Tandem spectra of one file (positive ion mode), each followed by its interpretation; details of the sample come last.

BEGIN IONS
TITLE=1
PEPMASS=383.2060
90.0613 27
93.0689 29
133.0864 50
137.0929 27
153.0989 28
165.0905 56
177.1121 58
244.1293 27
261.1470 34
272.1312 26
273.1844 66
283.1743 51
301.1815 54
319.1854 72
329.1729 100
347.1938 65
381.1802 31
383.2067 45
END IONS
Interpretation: Best ion formula, uncertain: C20H31O7+. Elutes at 2.6 min.

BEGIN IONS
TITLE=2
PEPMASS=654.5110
89.0605 4
133.0861 4
177.1132 3
311.2946 100 C20H39O2+
312.2983 22
593.4605 5 C32H65O9+ (loss of C2H7NO)
637.4907 3
654.5146 5 precursor
END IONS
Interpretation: [M+NH4]+ of C34H68O10; probably CCCCCCCCCCCCCCCCCC(=O)OCCOCCOCCOCCOCCOCCOCCOCCO or a near isomer. Class: Fatty Acyls. Elutes at 6.6 min.
Possible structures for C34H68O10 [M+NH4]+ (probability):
  CCCCCCCCCCCCCCCCCC(=O)OCCOCCOCCOCCOCCOCCOCCOCCO: 0.73
  none of these: 0.27

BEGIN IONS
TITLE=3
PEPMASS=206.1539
85.0634 4
89.0478 3
95.0847 4
96.0824 4
105.0704 100 C8H9+
106.0724 6
111.1189 3
122.0960 49 C8H12N+ (loss of C5H8O)
123.1014 3
137.0572 4
143.0564 3
161.0906 4
163.1127 5
165.1339 3
183.1382 7
189.1590 4
203.1105 4
206.1540 98 precursor
END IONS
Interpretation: Ion C13H20NO+, likely [M+H]+ of C13H19NO; structure open. A better scan would help confirm this. Elutes at 3.1 min.
Possible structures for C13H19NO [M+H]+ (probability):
  N-(2-phenylethyl)pentanamide, CCCCC(=O)NCCc1ccccc1: 0.38
  3-methyl-n-(2-phenylethyl)butanamide, CC(C)CC(=O)NCCc1ccccc1: 0.16
  2,2-dimethyl-N-(2-phenylethyl)propanamide, CC(C)(C)C(=O)NCCc1ccccc1: 0.03
  none of these: 0.43

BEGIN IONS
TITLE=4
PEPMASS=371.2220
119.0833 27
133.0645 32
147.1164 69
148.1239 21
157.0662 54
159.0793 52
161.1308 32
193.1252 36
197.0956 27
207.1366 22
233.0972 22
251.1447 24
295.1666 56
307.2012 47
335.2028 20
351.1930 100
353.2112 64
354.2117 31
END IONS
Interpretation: Best ion formula, uncertain: C23H31O4+. A better scan would help confirm this. Elutes at 3.5 min.

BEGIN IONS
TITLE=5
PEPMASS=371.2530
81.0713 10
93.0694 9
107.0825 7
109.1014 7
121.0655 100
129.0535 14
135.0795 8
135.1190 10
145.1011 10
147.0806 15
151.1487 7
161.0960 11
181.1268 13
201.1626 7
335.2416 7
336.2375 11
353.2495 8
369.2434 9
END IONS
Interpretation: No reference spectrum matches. Candidate ion formulas, none certain: C19H35N2O5+ 0.12. Fragments with one fitting formula: 151.1487 C11H19+, 145.1011 C11H13+, 121.0655 C8H9O+, 109.1014 C8H13+, 93.0694 C7H9+. Elutes at 4.3 min.

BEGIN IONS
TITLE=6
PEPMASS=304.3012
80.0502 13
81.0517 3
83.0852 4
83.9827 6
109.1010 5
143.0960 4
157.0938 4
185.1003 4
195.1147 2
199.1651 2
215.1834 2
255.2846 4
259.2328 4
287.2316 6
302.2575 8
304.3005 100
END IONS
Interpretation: Best ion formula, uncertain: C21H38N+. A better scan would help confirm this. Elutes at 6.9 min.

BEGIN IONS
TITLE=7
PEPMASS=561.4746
81.0709 3
89.0573 3
93.0704 3
124.0877 12
145.1005 3
239.1516 4
243.1776 3
281.2967 3
282.2802 22
299.3222 3
309.3367 5
310.3108 19
327.3335 3
367.3572 100 C24H47O2+
368.3626 16
369.3568 3
559.3738 3
559.4804 4
END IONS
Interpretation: Best ion formula, uncertain: C32H65O7+. Elutes at 8.1 min.
Possible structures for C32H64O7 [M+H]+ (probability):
  CCCCCCCCCCCCCCCCCCCCCC(=O)OCCOCCOCCOCCOCCO (in silico): 0.21
  none of these: 0.79

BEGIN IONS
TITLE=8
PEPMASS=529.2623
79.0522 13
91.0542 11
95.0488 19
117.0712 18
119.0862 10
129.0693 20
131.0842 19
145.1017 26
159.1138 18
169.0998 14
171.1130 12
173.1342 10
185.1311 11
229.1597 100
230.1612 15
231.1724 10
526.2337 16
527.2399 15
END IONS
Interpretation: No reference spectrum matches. No formula scored well. Fragments with one fitting formula: 145.1017 C11H13+, 129.0693 C10H9+, 119.0862 C9H11+, 91.0542 C7H7+. Elutes at 3.4 min.

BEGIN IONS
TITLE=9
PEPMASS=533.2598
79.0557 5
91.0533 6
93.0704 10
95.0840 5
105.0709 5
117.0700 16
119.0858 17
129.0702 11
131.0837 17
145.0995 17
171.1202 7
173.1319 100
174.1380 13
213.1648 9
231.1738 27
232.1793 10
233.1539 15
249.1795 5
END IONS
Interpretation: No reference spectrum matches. No formula scored well. Fragments with one fitting formula: 173.1319 C13H17+, 129.0702 C10H9+, 119.0858 C9H11+, 117.0700 C9H9+, 93.0704 C7H9+. Elutes at 3.4 min.

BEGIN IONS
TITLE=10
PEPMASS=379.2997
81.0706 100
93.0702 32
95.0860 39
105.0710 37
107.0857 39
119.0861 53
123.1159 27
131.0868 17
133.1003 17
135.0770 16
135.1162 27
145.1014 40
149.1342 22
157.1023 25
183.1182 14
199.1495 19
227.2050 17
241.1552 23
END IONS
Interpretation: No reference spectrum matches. Candidate ion formulas, none certain: C27H39O+ 0.77. Assuming C27H39O+: fragments: 145.1014 C11H13+, 135.1162 C10H15+, 133.1003 C10H13+, 123.1159 C9H15+, 119.0861 C9H11+, 107.0857 C8H11+, 95.0860 C7H11+, 93.0702 C7H9+, 81.0706 C6H9+. Elutes at 7.7 min.

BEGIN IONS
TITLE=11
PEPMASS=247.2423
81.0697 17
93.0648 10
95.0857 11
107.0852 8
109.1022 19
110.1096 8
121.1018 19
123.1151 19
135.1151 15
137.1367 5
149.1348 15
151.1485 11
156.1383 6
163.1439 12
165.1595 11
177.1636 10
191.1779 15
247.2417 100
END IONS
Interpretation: The ion is C18H31+. A better scan would help confirm this. Elutes at 5.1 min.

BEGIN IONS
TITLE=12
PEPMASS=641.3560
87.0470 2
89.0604 5 C4H9O2+
101.0607 6
117.0693 3
131.0872 4
133.0864 4
177.1128 2
199.1480 3
225.1647 3
561.3970 100 C28H58NaO9+ (loss of SO3)
562.4012 24
563.4037 4
639.2988 12
END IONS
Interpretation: Best ion formula, uncertain: C28H58NaO12S+. This ion alone may not settle the call. Elutes at 3.8 min.

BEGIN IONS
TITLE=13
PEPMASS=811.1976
78.0334 21 C5H4N+ from *c1cccnc1
106.0284 100 C6H4NO+ from *C(=O)c1cccnc1
107.0314 5
124.0392 9 C6H6NO2+ from *OC(=O)c1cccnc1
140.0365 3
149.0239 4 C8H5O3+
177.1113 3
193.0510 4
229.0612 11 C12H9N2O3+
381.1834 3
389.2142 4
491.2894 4
613.3599 3
629.2780 4
688.1671 13
689.1641 7
807.4302 3
811.2028 65 precursor
END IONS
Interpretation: Likely inositol hexanicotinate, O=C(OC1C(OC(=O)c2cccnc2)C(OC(=O)c2cccnc2)C(OC(=O)c2cccnc2)C(OC(=O)c2cccnc2)C1OC(=O)c1cccnc1)c1cccnc1 (C42H30N6O12, [M+H]+). Class: Carboxylic acids and derivatives. Elutes at 3.2 min.
Possible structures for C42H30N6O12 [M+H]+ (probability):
  inositol hexanicotinate, O=C(OC1C(OC(=O)c2cccnc2)C(OC(=O)c2cccnc2)C(OC(=O)c2cccnc2)C(OC(=O)c2cccnc2)C1OC(=O)c1cccnc1)c1cccnc1: 0.76
  none of these: 0.24

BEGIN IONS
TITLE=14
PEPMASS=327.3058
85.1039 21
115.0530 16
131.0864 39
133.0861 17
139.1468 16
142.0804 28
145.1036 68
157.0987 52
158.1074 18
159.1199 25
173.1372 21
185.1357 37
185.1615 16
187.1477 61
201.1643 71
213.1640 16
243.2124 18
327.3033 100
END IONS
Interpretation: Best ion formula, uncertain: C24H39+. A better scan would help confirm this. Some main peaks are unassigned, so the spectrum may be mixed. Elutes at 7.5 min.

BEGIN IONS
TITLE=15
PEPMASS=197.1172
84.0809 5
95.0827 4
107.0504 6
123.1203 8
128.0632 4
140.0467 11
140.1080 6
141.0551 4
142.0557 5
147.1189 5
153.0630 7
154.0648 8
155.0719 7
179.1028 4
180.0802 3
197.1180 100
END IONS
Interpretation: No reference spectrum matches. No formula scored well. Mass differences fit C4H8 to 141.0551. Fragments with one fitting formula: 141.0551 C7H9O3+. Elutes at 3.4 min.

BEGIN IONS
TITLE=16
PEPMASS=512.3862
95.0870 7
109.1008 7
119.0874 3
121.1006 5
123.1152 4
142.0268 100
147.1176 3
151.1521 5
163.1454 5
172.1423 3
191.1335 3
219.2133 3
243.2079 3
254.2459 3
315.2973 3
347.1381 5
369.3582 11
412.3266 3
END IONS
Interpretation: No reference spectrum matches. No formula scored well. Fragments with one fitting formula: 121.1006 C9H13+, 109.1008 C8H13+. Elutes at 6.9 min.

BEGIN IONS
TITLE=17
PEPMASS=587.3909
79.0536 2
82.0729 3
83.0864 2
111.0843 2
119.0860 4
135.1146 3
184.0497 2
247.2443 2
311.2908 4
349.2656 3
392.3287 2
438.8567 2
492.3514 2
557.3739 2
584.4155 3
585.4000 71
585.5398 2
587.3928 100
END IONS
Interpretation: Best ion formula, uncertain: C30H60KO8+. This ion alone may not settle the call. Elutes at 6.7 min.

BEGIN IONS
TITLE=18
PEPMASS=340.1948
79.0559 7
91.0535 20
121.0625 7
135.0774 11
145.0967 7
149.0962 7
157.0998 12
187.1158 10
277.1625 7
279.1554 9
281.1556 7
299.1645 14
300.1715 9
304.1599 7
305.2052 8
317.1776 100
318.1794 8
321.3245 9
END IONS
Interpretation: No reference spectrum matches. No formula scored well. Fragments with one fitting formula: 149.0962 C10H13O+, 145.0967 C6H13N2O2+, 91.0535 C7H7+. Elutes at 3.4 min.

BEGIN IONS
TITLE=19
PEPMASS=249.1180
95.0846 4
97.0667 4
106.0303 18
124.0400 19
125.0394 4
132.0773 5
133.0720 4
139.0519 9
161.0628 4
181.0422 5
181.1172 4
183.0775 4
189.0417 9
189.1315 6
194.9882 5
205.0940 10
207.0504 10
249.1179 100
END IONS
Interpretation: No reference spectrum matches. No formula scored well. Elutes at 2.3 min.

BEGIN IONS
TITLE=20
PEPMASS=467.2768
83.0842 9
85.0632 7
85.1009 7 C6H13+
93.0724 6
98.9857 16
109.1021 7
151.0760 13 C9H11O2+
155.0108 58 C3H8O5P+
156.0137 15
167.1393 7
173.0925 10
179.1418 8 C12H19O+
220.0787 7
239.2422 11
313.2753 100 C19H37O3+
314.2815 16
449.2589 12
465.2872 12
END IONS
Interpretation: Best ion formula, uncertain: C22H44O8P+. Elutes at 4.0 min.

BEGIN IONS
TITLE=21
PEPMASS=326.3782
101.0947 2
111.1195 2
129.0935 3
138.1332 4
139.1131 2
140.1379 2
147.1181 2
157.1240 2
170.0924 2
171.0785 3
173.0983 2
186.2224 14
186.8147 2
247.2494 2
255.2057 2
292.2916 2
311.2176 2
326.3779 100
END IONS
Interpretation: [M]+ of C22H48N; a weak lead is Didecyl-dimethylammonium, CCCCCCCCCC[N+](C)(C)CCCCCCCCCC or something close to it. Elutes at 6.8 min.

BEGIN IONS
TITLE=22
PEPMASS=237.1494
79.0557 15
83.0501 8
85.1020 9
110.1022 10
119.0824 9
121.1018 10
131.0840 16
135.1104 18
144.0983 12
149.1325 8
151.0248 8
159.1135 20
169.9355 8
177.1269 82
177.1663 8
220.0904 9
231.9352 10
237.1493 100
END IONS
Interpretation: Best ion formula, uncertain: C14H21O3+. Elutes at 3.2 min.

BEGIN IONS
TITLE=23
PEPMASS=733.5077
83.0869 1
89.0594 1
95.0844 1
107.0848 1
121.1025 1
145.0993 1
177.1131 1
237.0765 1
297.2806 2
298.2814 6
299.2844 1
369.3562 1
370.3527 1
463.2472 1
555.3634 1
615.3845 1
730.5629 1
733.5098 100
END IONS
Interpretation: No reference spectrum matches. No formula scored well. Fragments with one fitting formula: 107.0848 C8H11+, 89.0594 C4H9O2+. Elutes at 6.1 min.

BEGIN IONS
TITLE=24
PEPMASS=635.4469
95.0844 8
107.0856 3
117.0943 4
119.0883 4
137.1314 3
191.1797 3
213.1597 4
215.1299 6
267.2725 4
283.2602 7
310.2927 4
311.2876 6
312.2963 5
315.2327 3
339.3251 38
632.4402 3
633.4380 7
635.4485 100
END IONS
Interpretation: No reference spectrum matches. No formula scored well. Fragments with one fitting formula: 107.0856 C8H11+. Elutes at 7.3 min.

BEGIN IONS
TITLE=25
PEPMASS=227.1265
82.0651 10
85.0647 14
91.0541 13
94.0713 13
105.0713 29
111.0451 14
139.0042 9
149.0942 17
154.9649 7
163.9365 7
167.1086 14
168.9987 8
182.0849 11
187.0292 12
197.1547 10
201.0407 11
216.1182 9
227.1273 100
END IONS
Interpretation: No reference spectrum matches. No formula scored well. Fragments with one fitting formula: 91.0541 C7H7+, 82.0651 C5H8N+. Elutes at 2.8 min.

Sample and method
Species: Homo sapiens
MS platform: maXis
Preparation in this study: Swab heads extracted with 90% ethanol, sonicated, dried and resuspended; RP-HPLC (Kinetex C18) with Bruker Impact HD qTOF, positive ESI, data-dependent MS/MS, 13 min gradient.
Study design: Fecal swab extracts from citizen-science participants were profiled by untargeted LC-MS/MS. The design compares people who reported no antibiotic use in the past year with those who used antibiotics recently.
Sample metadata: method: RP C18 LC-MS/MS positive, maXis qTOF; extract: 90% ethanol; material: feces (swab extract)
Data set: AMG 500 antibiotics 09222016
